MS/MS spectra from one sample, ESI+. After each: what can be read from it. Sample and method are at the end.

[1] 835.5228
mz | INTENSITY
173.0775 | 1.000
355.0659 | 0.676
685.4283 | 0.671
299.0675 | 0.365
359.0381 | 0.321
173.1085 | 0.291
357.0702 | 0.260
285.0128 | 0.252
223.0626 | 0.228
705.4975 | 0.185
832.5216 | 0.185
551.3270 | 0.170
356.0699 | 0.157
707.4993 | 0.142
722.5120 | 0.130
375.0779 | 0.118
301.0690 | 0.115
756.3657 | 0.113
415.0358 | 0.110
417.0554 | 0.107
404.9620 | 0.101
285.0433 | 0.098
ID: Reads as siloxane background ion. A better scan would help confirm this. Elutes at 681 s.

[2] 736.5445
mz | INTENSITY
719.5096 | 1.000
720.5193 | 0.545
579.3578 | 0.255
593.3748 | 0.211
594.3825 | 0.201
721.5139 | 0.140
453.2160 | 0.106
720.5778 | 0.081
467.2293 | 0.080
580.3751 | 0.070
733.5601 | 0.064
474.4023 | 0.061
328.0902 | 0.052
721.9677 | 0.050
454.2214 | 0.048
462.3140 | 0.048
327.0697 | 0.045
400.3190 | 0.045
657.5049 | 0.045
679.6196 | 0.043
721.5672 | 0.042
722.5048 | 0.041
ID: Candidate ion formulas, none certain: C39H79NO9P+, score 0.11. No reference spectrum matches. Elutes at 713 s.

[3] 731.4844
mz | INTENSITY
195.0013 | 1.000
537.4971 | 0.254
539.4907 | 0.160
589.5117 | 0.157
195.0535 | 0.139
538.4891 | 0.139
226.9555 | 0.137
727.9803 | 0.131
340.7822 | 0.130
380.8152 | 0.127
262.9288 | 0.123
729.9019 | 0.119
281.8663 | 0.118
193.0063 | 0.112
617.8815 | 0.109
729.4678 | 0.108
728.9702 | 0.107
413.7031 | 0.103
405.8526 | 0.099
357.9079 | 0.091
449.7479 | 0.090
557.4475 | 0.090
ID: Composition C37H73NaO10P+; not identified further. A better scan would help confirm this. Elutes at 727 s.

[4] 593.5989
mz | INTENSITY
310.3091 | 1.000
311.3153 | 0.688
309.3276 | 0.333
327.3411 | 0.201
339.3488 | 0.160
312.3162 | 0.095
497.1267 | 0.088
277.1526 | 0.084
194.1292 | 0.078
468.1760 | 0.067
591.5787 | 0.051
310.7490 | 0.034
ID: Likely formula C38H76N2O2 ([M+H]+, ion C38H77N2O2+). A better scan would help confirm this. Elutes at 689 s.
Candidates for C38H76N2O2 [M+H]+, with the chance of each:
- CCCCCCCCCCCCCCCCCC(=O)NCCNC(=O)CCCCCCCCCCCCCCCCC: 0.35
- CC(C)CCCCCCCCCCCCCCC(=O)NCCNC(=O)CCCCCCCCCCCCCCC(C)C: 0.04
- none of these: 0.61

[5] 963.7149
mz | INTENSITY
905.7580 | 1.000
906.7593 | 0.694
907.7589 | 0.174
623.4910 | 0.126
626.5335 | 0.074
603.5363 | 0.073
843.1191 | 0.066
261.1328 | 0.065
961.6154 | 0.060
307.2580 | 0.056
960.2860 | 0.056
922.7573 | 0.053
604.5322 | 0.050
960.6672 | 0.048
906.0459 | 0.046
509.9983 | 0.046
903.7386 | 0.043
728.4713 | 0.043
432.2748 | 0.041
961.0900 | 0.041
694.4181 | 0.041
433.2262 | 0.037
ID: Best ion formula, uncertain: C55H100N2O9P+. Some main peaks are unassigned, so the spectrum may be mixed. Elutes at 695 s.

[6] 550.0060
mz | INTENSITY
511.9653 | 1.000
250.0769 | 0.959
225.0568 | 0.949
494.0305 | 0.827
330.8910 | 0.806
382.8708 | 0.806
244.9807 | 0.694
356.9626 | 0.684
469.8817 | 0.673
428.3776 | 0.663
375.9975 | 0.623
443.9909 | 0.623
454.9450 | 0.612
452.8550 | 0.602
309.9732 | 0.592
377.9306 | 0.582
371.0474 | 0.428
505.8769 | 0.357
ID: Reads as inorganic or metal-containing ion. Elutes at 770 s.

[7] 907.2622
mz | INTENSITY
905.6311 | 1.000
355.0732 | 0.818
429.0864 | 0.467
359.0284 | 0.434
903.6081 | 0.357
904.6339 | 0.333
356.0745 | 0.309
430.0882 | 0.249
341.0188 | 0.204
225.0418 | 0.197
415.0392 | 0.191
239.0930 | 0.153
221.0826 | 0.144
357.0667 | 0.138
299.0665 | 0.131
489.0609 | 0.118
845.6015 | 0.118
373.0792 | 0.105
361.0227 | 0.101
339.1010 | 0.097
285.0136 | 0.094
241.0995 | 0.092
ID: Reads as siloxane background ion. A better scan would help confirm this. Elutes at 683 s.

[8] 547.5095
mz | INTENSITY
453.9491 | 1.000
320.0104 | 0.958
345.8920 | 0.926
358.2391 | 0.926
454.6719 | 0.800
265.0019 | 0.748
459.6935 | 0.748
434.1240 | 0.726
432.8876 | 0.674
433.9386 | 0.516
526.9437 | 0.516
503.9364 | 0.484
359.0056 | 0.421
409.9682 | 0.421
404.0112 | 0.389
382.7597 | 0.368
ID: Reads as inorganic or metal-containing ion. Elutes at 760 s.

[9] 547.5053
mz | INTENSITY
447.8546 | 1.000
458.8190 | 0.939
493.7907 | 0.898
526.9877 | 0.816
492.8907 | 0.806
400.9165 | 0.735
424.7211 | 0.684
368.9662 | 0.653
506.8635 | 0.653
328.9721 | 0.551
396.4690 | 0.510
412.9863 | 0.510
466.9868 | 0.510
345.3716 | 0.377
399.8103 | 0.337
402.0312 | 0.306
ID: Reads as inorganic or metal-containing ion. Elutes at 762 s.

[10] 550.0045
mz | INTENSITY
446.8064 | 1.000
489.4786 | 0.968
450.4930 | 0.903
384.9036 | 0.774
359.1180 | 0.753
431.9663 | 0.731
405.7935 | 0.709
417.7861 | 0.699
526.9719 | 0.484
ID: Reads as inorganic or metal-containing ion. Elutes at 768 s.

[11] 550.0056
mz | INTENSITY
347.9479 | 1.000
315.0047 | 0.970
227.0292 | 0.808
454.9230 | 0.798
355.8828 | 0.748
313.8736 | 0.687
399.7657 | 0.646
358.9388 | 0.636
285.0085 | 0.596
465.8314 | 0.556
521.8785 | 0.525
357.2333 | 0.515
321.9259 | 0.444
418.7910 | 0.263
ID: Reads as inorganic or metal-containing ion. Elutes at 801 s.

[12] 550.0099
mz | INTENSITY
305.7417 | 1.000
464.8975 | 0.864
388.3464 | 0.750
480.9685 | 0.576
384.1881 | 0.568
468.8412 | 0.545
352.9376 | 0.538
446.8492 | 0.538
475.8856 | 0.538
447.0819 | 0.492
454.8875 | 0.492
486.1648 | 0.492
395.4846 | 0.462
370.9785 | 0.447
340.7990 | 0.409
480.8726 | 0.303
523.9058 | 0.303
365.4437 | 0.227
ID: Reads as inorganic or metal-containing ion. Elutes at 770 s.

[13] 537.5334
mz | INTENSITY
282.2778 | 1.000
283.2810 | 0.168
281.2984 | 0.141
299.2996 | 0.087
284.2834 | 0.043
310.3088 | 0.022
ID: [M+H]+ of C34H68N2O2; a weak lead is N-[2-(hexadecanoylamino)ethyl]hexadecanamide, CCCCCCCCCCCCCCCC(=O)NCCNC(=O)CCCCCCCCCCCCCCC or something close to it. Class: Fatty Acyls. A better scan would help confirm this. Elutes at 681 s.
Candidates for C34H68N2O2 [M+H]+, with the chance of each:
- N-[2-(hexadecanoylamino)ethyl]hexadecanamide, CCCCCCCCCCCCCCCC(=O)NCCNC(=O)CCCCCCCCCCCCCCC: 0.52
- none of these: 0.48

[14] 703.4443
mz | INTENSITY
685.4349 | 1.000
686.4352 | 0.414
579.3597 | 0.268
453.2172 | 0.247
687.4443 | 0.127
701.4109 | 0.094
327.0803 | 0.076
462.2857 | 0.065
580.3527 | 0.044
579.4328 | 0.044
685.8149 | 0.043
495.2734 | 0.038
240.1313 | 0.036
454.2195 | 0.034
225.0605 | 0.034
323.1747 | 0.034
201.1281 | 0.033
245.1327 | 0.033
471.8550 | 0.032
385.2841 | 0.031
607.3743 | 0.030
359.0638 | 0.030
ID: Neutral losses: H2O to 685.4349. Best ion formula, uncertain: C42H65NaO5P+. This ion alone may not settle the call. Elutes at 681 s.

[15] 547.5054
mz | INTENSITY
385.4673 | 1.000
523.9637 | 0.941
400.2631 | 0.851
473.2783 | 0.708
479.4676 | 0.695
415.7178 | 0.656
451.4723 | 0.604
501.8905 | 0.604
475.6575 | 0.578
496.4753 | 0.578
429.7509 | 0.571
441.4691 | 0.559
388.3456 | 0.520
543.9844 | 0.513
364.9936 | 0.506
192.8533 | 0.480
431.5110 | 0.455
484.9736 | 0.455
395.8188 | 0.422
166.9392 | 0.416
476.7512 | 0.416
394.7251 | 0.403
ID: Reads as inorganic or metal-containing ion. Elutes at 746 s.

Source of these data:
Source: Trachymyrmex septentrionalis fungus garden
Acquired on: maXis
Study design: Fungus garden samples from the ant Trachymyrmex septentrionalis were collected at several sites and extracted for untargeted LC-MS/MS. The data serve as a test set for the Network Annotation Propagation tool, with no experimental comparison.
Method: C18 reversed phase, ESI, maXis Q-TOF
Material: fungus garden
Extract: dichloromethane/methanol
Study: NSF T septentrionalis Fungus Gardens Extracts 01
